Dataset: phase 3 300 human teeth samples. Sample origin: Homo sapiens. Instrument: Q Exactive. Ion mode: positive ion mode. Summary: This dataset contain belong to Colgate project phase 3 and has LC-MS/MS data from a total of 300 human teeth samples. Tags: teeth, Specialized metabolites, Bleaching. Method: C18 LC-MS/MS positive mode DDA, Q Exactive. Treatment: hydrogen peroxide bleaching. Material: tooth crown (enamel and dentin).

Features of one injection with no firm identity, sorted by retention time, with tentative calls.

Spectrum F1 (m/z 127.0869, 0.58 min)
m/z 127.0868; 52 [C6H11N2O+ (precursor)] | 110.0965; 11 | 110.0604; 12 [C6H8NO+ (NH3 lost)] | 109.0287; 21 | 102.9705; 11 | 99.0919; 22 [C5H11N2+ (CO lost)] | 84.9599; 100 | 84.0810; 81 [C5H10N+ (HNCO lost)] | 82.0654; 28 [C5H8N+ (CH3NO lost)] | 81.0701; 11 | 81.0338; 10 [C5H5O+ (CH6N2 lost)] | 70.0655; 64 [C4H8N+ (C2H3NO lost)] | 56.9654; 9 | 56.0500; 12 [C3H6N+ (C3H5NO lost)].
ID: Ion C6H11N2O+, likely [M+H]+ of C6H10N2O; structure open. (p = 0.73)

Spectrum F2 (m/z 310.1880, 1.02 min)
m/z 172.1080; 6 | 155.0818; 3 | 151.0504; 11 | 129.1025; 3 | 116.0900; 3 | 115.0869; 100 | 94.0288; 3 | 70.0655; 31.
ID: Fragments with one fitting formula: 172.1080 C7H14N3O2+, 115.0869 C5H11N2O+, 70.0655 C4H8N+. Commonly read as 70.0655 (proline immonium), though other structures fit. Tentative formulas, best first: C14H24N5O3+ 0.32. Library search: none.

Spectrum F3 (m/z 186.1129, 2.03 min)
m/z 186.1127; 14 [C9H16NO3+ (precursor)] | 169.0863; 13 [C9H13O3+ (NH3 lost)] | 168.1022; 100 [C9H14NO2+ (H2O lost)] | 140.1074; 44 [C8H14NO+ (CH2O2 lost)] | 127.0757; 6 [C7H11O2+ (C2H5NO lost)] | 123.0807; 19 [C8H11O+ (CH5NO2 lost)] | 111.0443; 6 [C6H7O2+ (C3H9NO lost)] | 109.0651; 70 [C7H9O+ (C2H7NO2 lost)] | 96.0446; 10 [C5H6NO+ (C4H10O2 lost)] | 86.0964; 8 [C5H12N+] | 84.0809; 9 [C5H10N+] | 81.0703; 16 [C6H9+] | 72.0812; 10 [C4H10N+] | 70.0655; 18 [C4H8N+].
ID: Tentatively 2-[1-(2-amino-2-oxoethyl)cyclopentyl]acetic acid, NC(=O)CC1(CC(=O)O)CCCC1 (C9H15NO3, [M+H]+). (p = 0.64).
Possible structures for C9H15NO3 [M+H]+ (probability): 2-[1-(2-amino-2-oxoethyl)cyclopentyl]acetic acid, NC(=O)CC1(CC(=O)O)CCCC1, p=0.64; something else, p=0.36
